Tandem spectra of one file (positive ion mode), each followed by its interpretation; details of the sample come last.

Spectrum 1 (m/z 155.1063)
85.0274: 11 (C4H5O2+)
95.0844: 37 (C7H11+)
99.0450: 8
99.0790: 14
109.0999: 29 (C8H13+)
113.0573: 10
113.9629: 17
119.0864: 9
137.0949: 24 (C9H13O+)
155.1059: 100 (C9H15O2+ precursor)
What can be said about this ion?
Tentative composition C9H15O2+. This scan alone may not settle the call. It comes off at 3.4 min.

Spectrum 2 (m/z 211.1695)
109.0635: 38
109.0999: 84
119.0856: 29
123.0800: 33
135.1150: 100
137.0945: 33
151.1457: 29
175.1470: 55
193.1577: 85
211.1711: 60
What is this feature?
Losses from the precursor: H2O to 193.1577, 2 H2O to 175.1470. Low-mass fragments fit 123.0800 C8H11O+. It comes off at 3.4 min.

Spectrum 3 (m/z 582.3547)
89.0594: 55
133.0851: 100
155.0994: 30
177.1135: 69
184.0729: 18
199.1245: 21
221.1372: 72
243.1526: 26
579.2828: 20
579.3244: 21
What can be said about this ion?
Low-mass fragments fit 89.0594 C4H9O2+. It comes off at 3.4 min.

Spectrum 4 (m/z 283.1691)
107.0478: 100 (C7H7O+)
108.0508: 5
121.0625: 5
133.0666: 5
147.0815: 6
189.1268: 15 (C13H17O+)
191.0490: 5
198.0826: 9
240.0795: 5
265.1284: 5
Best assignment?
Ion formula C19H23O2+; adduct and structure open. This scan alone may not settle the call. It comes off at 3.5 min.

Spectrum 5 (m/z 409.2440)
125.0951: 5 (C8H13O+)
197.1135: 4
215.1271: 100 (C11H19O4+)
216.1333: 9
259.1537: 9 (C13H23O5+)
303.1797: 7 (C15H27O6+)
391.2338: 24
392.2354: 4
407.2026: 16
Annotation?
Tentative composition C19H37O9+. This scan alone may not settle the call. It comes off at 3.5 min.
Chance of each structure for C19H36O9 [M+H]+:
- C#CCOCCOCCOCCOCCOCCOCCOCCOCCO 0.24
- CC(C)=CC(=O)OCCOCCOCCOCCOCCOCCOCCO 0.03
- other 0.73

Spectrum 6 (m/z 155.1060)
85.0276: 22 (C4H5O2+)
95.0843: 48 (C7H11+)
99.0422: 9
99.0805: 10 (C6H11O+)
109.1003: 43 (C8H13+)
113.9629: 36
127.1117: 13 (C8H15O+)
131.9727: 11
137.0955: 32 (C9H13O+)
155.1059: 100 (C9H15O2+ precursor)
Identity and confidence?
Ion formula C9H15O2+; adduct and structure open. This scan alone may not settle the call. It comes off at 3.5 min.
Chance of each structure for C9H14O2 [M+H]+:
- 5-pentyl-3H-furan-2-one, CCCCCC1=CCC(=O)O1 0.11
- Octahydrocoumarin, trans-(-)-, O=C1CCC2CCCCC2O1 0.06
- other 0.83

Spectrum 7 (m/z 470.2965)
89.0596: 25 (C4H9O2+)
102.0664: 12
133.0862: 20 (C6H13O3+)
166.0903: 13
177.1105: 13 (C8H17O4+)
215.1287: 100 (C14H17NO+•)
259.1541: 17
435.2593: 37 (C21H39O9+)
453.2664: 30 (C21H41O10+)
470.2966: 16 (C21H44NO10+ precursor)
What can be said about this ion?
Ion formula C21H44NO10+; adduct and structure open. This scan alone may not settle the call. It comes off at 3.6 min.

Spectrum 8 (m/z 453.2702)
89.0584: 8 (C4H9O2+)
197.1154: 6
215.1269: 100 (C11H19O4+)
216.1338: 15
259.1560: 8
303.1826: 12
335.1882: 8
347.2069: 9
435.2603: 27
451.2689: 22
Identity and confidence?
Ion C21H41O10+, likely [M+H]+ of C21H40O10; structure open. This scan alone may not settle the call. It comes off at 3.6 min.
Chance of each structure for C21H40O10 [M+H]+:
- O=C(O)CCCCCCCC(=O)OCCOCCOCCOCCOCCOCCO (in silico) 0.15
- other 0.85

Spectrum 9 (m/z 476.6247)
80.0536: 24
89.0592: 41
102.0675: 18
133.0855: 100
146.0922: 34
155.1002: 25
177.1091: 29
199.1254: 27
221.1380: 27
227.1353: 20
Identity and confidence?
Low-mass fragments fit 133.0855 C6H13O3+, 89.0592 C4H9O2+. It comes off at 3.6 min.

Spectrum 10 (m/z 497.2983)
89.0582: 49
102.0678: 18
133.0849: 55 (C6H13O3+)
166.0925: 20
177.1112: 23 (C8H17O4+)
215.1266: 100 (C11H19O4+)
216.1319: 14
259.1547: 14
303.1755: 15
479.2878: 37
What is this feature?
Tentative composition C23H45O11+. This scan alone may not settle the call. It comes off at 3.6 min.
Chance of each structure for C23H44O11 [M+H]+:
- C#CCOCCOCCOCCOCCOCCOCCOCCOCCOCCOCCO 0.13
- other 0.87

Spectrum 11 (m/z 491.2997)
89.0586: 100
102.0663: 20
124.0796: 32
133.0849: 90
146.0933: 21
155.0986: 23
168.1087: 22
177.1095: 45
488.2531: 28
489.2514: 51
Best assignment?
Tentative composition C28H43O7+. It comes off at 3.6 min.

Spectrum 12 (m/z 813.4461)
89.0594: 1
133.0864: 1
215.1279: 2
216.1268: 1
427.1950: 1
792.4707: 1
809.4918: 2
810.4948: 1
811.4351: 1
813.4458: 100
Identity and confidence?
Low-mass fragments fit 89.0594 C4H9O2+. It comes off at 3.7 min.

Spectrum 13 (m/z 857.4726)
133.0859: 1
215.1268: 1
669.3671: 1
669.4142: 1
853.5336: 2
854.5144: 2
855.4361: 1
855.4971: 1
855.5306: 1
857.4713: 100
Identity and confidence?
Low-mass fragments fit 133.0859 C6H13O3+. It comes off at 3.8 min.

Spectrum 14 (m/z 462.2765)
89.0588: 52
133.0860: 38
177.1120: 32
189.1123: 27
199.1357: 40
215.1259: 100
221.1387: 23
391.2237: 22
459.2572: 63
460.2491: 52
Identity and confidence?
Low-mass fragments fit 133.0860 C6H13O3+, 89.0588 C4H9O2+. It comes off at 3.8 min.

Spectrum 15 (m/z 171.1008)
83.0473: 7
85.0637: 9 (C5H9O+)
93.0697: 9 (C7H9+)
97.0978: 6
99.0430: 32 (C5H7O2+)
101.0224: 37 (C4H5O3+)
107.0843: 28 (C8H11+)
111.0438: 22 (C6H7O2+)
125.0965: 11 (C8H13O+)
171.1015: 100 (C9H15O3+ precursor)
Which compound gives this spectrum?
Ion C9H15O3+, likely [M+H]+ of C9H14O3; structure open. This scan alone may not settle the call. It comes off at 3.8 min.
Chance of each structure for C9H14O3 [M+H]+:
- 4-methoxy-2-propyl-2,3-dihydropyran-6-one, CCCC1CC(OC)=CC(=O)O1 0.10
- other 0.90

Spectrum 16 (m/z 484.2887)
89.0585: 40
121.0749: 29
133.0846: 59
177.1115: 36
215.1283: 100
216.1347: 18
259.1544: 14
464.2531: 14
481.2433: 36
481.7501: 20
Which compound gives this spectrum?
Tentative composition C25H42NO8+. This scan alone may not settle the call. It comes off at 3.9 min.

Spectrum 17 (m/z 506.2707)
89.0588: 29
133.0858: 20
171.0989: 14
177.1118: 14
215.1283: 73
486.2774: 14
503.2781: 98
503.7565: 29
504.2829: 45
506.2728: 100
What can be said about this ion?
Tentative composition C25H41NNaO8+. This ion alone may not settle the call. It comes off at 3.9 min.

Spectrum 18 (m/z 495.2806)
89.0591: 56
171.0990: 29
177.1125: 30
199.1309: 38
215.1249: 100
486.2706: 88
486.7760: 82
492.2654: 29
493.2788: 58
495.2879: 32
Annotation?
Tentative composition C23H43O11+. This scan alone may not settle the call. Much of the strong signal is not assigned to this ion. It comes off at 3.9 min.

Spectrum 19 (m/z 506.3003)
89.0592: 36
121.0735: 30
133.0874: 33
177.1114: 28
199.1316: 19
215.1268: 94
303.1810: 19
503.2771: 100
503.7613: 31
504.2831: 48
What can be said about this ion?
Low-mass fragments fit 89.0592 C4H9O2+. It comes off at 3.9 min.

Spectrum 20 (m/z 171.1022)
81.0695: 10 (C6H9+)
83.0515: 6
85.0638: 9 (C5H9O+)
99.0437: 24 (C5H7O2+)
101.0218: 34
107.0849: 34 (C8H11+)
111.0428: 21 (C6H7O2+)
125.0973: 13
135.0790: 11 (C9H11O+)
171.1004: 100 (C9H15O3+ precursor)
What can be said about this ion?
Ion C9H15O3+, likely [M+H]+ of C9H14O3; structure open. This scan alone may not settle the call. It comes off at 3.9 min.
Chance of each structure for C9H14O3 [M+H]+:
- 4-methoxy-2-propyl-2,3-dihydropyran-6-one, CCCC1CC(OC)=CC(=O)O1 0.10
- other 0.90

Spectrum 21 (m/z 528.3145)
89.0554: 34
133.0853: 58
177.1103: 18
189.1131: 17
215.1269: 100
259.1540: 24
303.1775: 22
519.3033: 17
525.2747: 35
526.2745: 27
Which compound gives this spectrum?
Low-mass fragments fit 133.0853 C6H13O3+. It comes off at 3.9 min.

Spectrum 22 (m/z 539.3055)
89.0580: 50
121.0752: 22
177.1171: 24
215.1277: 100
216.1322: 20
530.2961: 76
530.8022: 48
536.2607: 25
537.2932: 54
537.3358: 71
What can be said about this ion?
Low-mass fragments fit 121.0752 C7H9N2+. It comes off at 3.9 min.

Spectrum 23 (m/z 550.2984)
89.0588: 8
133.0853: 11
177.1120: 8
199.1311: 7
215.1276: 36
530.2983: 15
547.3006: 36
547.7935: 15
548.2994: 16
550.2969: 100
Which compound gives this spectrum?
Low-mass fragments fit 133.0853 C6H13O3+, 89.0588 C4H9O2+. It comes off at 3.9 min.

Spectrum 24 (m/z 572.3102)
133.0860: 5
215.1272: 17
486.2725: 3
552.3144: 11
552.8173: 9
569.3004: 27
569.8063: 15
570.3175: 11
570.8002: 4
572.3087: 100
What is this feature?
Low-mass fragments fit 133.0860 C6H13O3+. It comes off at 3.9 min.

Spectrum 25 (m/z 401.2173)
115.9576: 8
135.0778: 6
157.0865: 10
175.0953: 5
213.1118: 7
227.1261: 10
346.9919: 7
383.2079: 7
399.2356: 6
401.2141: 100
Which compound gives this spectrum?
Tentative composition C20H33O8+. It comes off at 3.9 min.

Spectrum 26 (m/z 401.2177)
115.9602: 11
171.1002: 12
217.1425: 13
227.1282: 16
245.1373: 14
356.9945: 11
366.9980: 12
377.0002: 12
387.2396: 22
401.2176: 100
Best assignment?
Tentative composition C20H33O8+. This scan alone may not settle the call. It comes off at 4.0 min.

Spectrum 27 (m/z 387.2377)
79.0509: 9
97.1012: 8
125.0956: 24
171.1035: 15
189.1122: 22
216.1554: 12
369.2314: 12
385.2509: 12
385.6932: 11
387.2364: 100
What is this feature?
Tentative composition C20H35O7+. It comes off at 4.0 min.

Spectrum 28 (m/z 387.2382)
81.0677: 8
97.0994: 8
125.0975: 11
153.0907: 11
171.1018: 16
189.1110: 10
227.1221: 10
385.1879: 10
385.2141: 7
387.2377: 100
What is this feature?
Tentative composition C20H35O7+. It comes off at 4.0 min.

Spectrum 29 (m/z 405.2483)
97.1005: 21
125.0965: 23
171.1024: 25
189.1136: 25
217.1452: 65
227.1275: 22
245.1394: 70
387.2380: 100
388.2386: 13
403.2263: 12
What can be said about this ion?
Tentative composition C20H37O8+. This scan alone may not settle the call. It comes off at 4.0 min.

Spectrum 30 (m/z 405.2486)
97.1008: 8 (C7H13+)
125.0954: 20 (C8H13O+)
171.1005: 13 (C9H15O3+)
214.1196: 38
217.1432: 27 (C11H21O4+)
227.1281: 18
245.1373: 33 (C12H21O5+)
369.2267: 20 (C20H33O6+)
387.2376: 100 (C20H35O7+)
388.2419: 15
What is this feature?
Tentative composition C20H37O8+. It comes off at 4.0 min.
